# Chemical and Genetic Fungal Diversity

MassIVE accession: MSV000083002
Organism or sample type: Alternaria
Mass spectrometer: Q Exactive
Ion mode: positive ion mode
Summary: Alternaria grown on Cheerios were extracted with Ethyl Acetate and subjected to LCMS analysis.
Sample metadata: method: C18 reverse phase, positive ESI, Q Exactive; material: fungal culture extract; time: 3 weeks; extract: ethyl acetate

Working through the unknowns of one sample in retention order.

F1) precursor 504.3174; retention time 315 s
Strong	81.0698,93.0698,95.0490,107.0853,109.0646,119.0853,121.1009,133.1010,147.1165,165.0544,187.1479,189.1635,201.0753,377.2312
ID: Small ions: 147.1165 C11H15+, 133.1010 C10H13+, 95.0490 C6H7O+.

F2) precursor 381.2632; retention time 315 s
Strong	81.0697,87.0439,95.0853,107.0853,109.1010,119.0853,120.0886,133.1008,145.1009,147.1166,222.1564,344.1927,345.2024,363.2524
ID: Neutral losses: H2O to 363.2524. Main product ions: 363.2524 C22H35O4+, 133.1008 C10H13+, 119.0853 C9H11+, 109.1010 C8H13+, 107.0853 C8H11+, 95.0853 C7H11+. Best ion formula, uncertain: C22H37O5+.

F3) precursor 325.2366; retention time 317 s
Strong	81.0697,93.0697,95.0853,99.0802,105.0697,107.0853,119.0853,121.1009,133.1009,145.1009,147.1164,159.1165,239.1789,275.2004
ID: C19H33O4+; most likely C19H32O4 as [M+H]+. No structure assigned.

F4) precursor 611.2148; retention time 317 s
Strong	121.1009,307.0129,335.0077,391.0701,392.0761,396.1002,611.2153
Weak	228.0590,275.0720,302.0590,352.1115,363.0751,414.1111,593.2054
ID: Neutral losses: H2O to 593.2054.

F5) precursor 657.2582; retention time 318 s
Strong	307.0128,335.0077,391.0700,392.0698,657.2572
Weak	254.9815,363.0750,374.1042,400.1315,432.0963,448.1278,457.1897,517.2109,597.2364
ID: Neutral losses: C2H4O2 to 597.2364.

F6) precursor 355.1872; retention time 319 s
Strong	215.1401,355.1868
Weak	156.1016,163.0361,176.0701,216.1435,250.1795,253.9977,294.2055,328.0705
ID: C20H28NaO4+; most likely C20H28O4 as [M+Na]+. No structure assigned. A better scan would help confirm this.

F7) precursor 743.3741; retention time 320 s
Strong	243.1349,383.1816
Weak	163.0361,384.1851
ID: Best ion formula, uncertain: C42H56NaO10+.

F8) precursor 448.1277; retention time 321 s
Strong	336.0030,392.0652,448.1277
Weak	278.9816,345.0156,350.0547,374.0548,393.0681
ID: Likely metal adduct ion.

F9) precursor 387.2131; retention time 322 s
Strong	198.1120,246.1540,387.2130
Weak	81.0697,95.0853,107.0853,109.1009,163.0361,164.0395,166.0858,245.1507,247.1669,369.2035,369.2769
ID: C21H32NaO5+; most likely C21H32O5 as [M+Na]+. No structure assigned.

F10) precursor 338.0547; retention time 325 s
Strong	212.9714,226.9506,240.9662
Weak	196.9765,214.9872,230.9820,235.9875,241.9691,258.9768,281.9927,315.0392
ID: Likely inorganic or metal-containing ion.

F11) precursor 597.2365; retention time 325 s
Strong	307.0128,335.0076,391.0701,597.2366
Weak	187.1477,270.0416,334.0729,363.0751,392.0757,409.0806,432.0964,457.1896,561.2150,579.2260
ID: Neutral losses: H2O to 579.2260, 2 H2O to 561.2150. Candidate ion formulas, none certain: C30H37N4O7S+ 0.28.

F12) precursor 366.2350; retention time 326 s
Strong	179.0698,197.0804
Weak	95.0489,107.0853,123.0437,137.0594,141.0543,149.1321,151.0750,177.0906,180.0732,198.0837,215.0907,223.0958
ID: C21H33O5+; most likely C21H32O5 as [M+H]+. No structure assigned. What was isolated is the M+1 isotope of that ion.

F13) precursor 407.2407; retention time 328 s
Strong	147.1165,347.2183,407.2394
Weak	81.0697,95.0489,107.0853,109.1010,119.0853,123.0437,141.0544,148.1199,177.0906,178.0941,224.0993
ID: Best ion formula, uncertain: C21H36NaO6+. A better scan would help confirm this.

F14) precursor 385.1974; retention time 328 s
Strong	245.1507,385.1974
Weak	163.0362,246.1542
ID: C21H30NaO5+; most likely C21H30O5 as [M+Na]+. No structure assigned.
Possible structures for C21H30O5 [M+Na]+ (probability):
Talarolutin A, CC1CC(=O)C2=C(O1)OC1(C)CCC3C(C)(C)C(O)CC(=O)C3(C)C1C2 (0.06)
CC1CC(=O)C2=C(O1)OC1(C)CCC3(O)C(C)(C)CCC(=O)C3(C)C1C2 (0.04)
something else (0.90)

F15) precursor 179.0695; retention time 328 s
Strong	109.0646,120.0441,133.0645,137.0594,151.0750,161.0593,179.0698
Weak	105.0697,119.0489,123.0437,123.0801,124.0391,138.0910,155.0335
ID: Neutral losses: H2O to 161.0593, CO to 151.0750, C2H2O to 137.0594, CH2O2 to 133.0645. C10H11O3+; most likely C10H10O3 as [M+H]+. No structure assigned.

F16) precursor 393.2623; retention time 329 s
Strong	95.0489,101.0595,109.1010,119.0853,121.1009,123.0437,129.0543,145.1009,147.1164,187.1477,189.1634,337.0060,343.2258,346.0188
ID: C23H37O5+; most likely C23H36O5 as [M+H]+. No structure assigned. A better scan would help confirm this.

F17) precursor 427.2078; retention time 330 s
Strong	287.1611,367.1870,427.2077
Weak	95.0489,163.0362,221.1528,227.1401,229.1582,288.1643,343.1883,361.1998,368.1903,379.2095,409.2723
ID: Neutral losses: C2H4O2 to 367.1870. [M+Na]+ of C23H32O6; probably CC(=O)OC1CC(=O)C2(C)C3CC4=C(OC(C)CC4=O)OC3(C)CCC2C1(C)C or a near isomer.
Possible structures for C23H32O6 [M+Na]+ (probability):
CC(=O)OC1CC(=O)C2(C)C3CC4=C(OC(C)CC4=O)OC3(C)CCC2C1(C)C (0.11)
something else (0.89)

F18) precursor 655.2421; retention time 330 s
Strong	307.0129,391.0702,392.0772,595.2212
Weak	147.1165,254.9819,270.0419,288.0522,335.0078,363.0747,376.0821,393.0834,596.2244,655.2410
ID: Neutral losses: C2H4O2 to 595.2212. Small ions: 147.1165 C11H15+.

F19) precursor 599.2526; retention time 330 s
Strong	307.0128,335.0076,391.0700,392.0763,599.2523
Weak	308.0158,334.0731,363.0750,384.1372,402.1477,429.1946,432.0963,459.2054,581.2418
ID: Candidate ion formulas, none certain: C30H39N4O7S+ 0.10.

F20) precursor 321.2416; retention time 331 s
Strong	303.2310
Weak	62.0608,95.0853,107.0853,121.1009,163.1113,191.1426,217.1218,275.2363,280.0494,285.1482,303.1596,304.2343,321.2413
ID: Neutral losses: H2O to 303.2310, CH2O2 to 275.2363. Tentatively 12,15-Epoxy-13,14-dimethyloctadeca-12,14,16-trienoic acid, CC=Cc1oc(CCCCCCCCCCC(=O)O)c(C)c1C or a related isomer (C20H32O3, [M+H]+).
Possible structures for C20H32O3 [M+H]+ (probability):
12,15-Epoxy-13,14-dimethyloctadeca-12,14,16-trienoic acid, CC=Cc1oc(CCCCCCCCCCC(=O)O)c(C)c1C (0.54)
6-Oxocativic acid, CC1=CC(=O)C2C(C)(C)CCCC2(C)C1CCC(C)CC(=O)O (0.06)
something else (0.40)

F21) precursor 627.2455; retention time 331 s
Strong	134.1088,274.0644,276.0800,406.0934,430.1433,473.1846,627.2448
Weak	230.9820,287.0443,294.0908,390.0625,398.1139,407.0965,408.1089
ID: Unassigned.

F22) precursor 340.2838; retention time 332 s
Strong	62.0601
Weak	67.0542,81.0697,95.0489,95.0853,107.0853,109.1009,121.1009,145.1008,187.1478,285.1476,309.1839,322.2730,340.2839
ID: Neutral losses: H2O to 322.2730. Main product ions: 322.2730 C20H36NO2+, 95.0853 C7H11+, 81.0697 C6H9+, 62.0601 C2H8NO+. C20H38NO3+; most likely C20H37NO3 as [M+H]+. No structure assigned. Likely class: Organonitrogen compounds.

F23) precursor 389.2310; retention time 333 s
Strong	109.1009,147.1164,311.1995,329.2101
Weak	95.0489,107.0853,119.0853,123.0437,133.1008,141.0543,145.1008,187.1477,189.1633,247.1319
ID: Neutral losses: C2H4O2 to 329.2101. C23H33O5+; most likely C23H32O5 as [M+H]+. No structure assigned.
Possible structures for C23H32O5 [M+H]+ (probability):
Tricycloalternarene b, CC(=O)OCC(C)=CCCC(C)C1=CCC2(C)OC3=C(CC12)C(=O)C(O)CC3 (0.11)
CC(=O)OC(C)(C)C=CCC(C)C1=CCC2(C)OC3=C(CC12)C(=O)C(O)CC3 (in silico) (0.04)
CC(=O)OCC(C)=CCCC(C)C1=CCC2(C)OC3=C(CC12)C(=O)CCC3O (in silico) (0.04)
something else (0.81)

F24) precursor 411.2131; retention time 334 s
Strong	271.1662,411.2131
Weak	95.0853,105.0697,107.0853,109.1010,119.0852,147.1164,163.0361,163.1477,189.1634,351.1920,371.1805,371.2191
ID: Neutral losses: C2H4O2 to 351.1920. Fragment formulas: 351.1920 C21H28NaO3+, 271.1662 C16H24NaO2+, 163.0361 C7H8NaO3+. C23H32NaO5+; most likely C23H32O5 as [M+Na]+. No structure assigned.

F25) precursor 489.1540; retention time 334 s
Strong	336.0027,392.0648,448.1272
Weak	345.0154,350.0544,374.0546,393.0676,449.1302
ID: Unknown.

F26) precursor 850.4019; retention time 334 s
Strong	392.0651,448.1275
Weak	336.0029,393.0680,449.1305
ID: Best ion formula, uncertain: C46H60NO14+. This ion alone may not settle the call.

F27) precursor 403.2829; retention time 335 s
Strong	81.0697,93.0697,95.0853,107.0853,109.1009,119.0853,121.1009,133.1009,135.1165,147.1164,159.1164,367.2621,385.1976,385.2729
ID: Neutral losses: H2O to 385.2729, 2 H2O to 367.2621. Fragment formulas: 107.0853 C8H11+, 95.0853 C7H11+, 81.0697 C6H9+. Tentatively terpestacin, CC1=CCC2(C)C(=O)C(O)=C(C(C)CO)C2CC=C(C)C(O)CCC(C)=CCC1 (C25H38O4, [M+H]+).
Possible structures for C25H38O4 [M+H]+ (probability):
terpestacin, CC1=CCC2(C)C(=O)C(O)=C(C(C)CO)C2CC=C(C)C(O)CCC(C)=CCC1 (0.51)
something else (0.49)

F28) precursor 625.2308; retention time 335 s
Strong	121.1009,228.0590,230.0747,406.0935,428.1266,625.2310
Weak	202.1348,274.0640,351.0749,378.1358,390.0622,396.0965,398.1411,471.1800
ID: Candidate ion formulas, none certain: C20H42N4O16P+ 0.19.

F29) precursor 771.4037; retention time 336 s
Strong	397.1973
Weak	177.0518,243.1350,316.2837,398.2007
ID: Best ion formula, uncertain: C44H60NaO10+.
